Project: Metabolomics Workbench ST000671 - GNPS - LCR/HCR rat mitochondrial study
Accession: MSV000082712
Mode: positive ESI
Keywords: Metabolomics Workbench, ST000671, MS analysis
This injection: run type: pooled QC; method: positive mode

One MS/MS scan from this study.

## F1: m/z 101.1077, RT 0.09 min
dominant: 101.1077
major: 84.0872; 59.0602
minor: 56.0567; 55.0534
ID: Tentative composition C5H13N2+. Possibly formed in the source.
